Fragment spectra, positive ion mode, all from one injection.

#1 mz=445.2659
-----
m=70.065;h=5 = C4H8N+
m=72.081;h=14 = C4H10N+
m=86.097;h=100 = C5H12N+
m=116.071;h=12 = C5H10NO2+
m=148.060;h=28 = C5H10NO4+
m=171.150;h=6 = C9H19N2O+
m=185.128;h=4 = C9H17N2O2+
m=187.144;h=13 = C9H19N2O2+
m=199.180;h=50 = C11H23N2O+
m=201.086;h=5 = C8H13N2O4+
m=203.103;h=7 = C8H15N2O4+
m=219.098;h=19 = C8H15N2O5+
m=227.175;h=23 = C12H23N2O2+
m=231.097;h=17 = C9H15N2O5+
m=298.212;h=6 = C15H28N3O3+
-----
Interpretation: [M+H]+ of C20H36N4O7; a weak lead is CCC(C)C(NC(=O)C(N)CC(C)C)C(=O)NC(C)C(=O)NC(CCC(=O)O)C(=O)O or something close to it. Confidence 0.52. Eluted at 79 s.

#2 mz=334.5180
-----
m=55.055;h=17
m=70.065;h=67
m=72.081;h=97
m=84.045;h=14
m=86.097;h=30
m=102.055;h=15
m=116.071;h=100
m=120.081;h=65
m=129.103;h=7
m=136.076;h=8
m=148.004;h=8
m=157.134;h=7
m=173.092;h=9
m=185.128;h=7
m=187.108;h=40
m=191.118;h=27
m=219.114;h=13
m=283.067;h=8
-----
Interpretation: Fragments with one fitting formula: 129.103 C6H13N2O+, 120.081 C8H10N+, 116.071 C5H10NO2+, 102.055 C4H8NO2+, 86.097 C5H12N+, 84.045 C4H6NO+, 72.081 C4H10N+, 70.065 C4H8N+, 55.055 C4H7+. Possible markers: 120.081 (phenylalanine immonium), 86.097 (leucine or isoleucine immonium), 70.065 (proline immonium). No formula scored well. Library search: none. Eluted at 123 s.

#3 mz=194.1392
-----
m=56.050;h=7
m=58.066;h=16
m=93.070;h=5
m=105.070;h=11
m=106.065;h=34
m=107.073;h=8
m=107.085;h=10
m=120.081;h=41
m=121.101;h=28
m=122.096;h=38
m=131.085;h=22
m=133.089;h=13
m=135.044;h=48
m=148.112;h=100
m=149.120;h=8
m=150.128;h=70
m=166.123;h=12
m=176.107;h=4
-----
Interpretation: Fragments with one fitting formula: 58.066 C3H8N+. No formula scored well. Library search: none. Eluted at 126 s.

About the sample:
Source given for the study: environmental samples
Acquired on: Q Exactive
Preparation in this study: Extraction in 7:3 MeOH:water (bulk) or 9:1 ethanol:water (swabs), Oasis HLB SPE, Vanquish UHPLC Kinetex C18, Q Exactive positive-mode DDA.
Method: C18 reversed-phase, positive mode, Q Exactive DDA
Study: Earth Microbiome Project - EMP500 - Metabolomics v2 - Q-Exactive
